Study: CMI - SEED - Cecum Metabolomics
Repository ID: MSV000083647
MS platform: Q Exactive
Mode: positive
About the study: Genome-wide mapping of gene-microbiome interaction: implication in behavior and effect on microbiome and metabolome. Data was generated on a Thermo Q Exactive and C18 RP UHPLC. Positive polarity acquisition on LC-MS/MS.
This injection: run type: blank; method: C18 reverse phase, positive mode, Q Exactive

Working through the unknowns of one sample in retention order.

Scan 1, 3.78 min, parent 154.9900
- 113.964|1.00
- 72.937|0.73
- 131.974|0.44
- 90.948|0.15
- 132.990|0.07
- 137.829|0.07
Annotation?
Reads as inorganic or metal-containing ion.

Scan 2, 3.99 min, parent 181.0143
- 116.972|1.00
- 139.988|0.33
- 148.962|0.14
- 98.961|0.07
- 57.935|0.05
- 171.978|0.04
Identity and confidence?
Reads as inorganic or metal-containing ion.

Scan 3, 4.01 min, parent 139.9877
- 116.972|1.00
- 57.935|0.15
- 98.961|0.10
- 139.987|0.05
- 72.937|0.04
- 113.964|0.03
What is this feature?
Reads as inorganic or metal-containing ion.

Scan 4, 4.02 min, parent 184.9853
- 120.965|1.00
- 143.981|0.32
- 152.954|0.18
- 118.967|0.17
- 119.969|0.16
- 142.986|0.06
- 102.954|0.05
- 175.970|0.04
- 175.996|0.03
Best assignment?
Reads as inorganic or metal-containing ion.

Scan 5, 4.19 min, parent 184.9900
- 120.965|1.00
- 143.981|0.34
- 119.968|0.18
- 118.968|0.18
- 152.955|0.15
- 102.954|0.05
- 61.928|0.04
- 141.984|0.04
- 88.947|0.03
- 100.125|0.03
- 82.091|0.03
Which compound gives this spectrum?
Reads as inorganic or metal-containing ion.

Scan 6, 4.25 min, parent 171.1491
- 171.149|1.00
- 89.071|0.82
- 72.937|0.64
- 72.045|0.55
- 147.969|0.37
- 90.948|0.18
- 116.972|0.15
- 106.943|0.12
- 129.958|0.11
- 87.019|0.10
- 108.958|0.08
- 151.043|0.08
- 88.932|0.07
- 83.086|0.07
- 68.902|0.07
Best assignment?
Composition C9H19N2O+; not identified further. A better scan would help confirm this.

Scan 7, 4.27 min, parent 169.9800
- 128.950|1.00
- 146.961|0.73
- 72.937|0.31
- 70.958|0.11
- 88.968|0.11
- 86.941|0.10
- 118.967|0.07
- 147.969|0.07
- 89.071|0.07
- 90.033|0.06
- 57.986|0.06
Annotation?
Reads as inorganic or metal-containing ion.

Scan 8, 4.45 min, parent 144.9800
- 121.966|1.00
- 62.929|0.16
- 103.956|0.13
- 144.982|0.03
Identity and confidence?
Reads as inorganic or metal-containing ion. A better scan would help confirm this.

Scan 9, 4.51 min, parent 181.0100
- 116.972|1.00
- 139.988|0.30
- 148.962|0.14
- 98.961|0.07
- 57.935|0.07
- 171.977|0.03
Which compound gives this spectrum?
Reads as inorganic or metal-containing ion.

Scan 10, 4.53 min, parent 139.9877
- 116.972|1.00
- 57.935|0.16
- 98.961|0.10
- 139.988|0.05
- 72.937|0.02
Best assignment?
Reads as inorganic or metal-containing ion.

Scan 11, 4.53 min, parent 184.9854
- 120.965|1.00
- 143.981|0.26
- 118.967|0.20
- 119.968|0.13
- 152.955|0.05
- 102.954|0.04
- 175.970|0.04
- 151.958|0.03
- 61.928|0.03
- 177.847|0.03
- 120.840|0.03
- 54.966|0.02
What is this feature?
Reads as inorganic or metal-containing ion.

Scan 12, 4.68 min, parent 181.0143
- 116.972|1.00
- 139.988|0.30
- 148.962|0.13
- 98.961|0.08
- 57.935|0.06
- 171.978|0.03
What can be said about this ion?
Reads as inorganic or metal-containing ion.

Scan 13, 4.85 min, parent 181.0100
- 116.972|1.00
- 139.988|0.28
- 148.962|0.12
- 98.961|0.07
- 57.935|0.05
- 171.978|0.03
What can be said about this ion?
Reads as inorganic or metal-containing ion.

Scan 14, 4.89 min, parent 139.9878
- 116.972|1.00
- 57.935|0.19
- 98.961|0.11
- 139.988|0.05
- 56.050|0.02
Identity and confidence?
Reads as inorganic or metal-containing ion.

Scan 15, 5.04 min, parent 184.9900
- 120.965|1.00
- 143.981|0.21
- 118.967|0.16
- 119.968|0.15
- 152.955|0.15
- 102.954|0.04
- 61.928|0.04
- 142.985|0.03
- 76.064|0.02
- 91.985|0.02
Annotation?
Reads as inorganic or metal-containing ion.

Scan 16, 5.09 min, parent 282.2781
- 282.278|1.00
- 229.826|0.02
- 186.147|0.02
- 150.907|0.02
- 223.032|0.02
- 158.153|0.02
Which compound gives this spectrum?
Ion formula probably C18H36NO+. A better scan would help confirm this.

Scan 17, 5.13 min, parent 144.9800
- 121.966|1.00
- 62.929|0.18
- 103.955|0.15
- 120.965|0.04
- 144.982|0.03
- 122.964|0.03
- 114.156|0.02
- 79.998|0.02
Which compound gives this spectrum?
Reads as inorganic or metal-containing ion. A better scan would help confirm this.

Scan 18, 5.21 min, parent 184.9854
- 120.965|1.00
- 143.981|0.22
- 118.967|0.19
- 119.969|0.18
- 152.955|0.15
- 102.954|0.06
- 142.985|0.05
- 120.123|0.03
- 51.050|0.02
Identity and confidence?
Reads as inorganic or metal-containing ion.

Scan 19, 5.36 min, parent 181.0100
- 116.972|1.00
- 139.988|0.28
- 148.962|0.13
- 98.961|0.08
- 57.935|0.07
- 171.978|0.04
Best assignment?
Reads as inorganic or metal-containing ion.
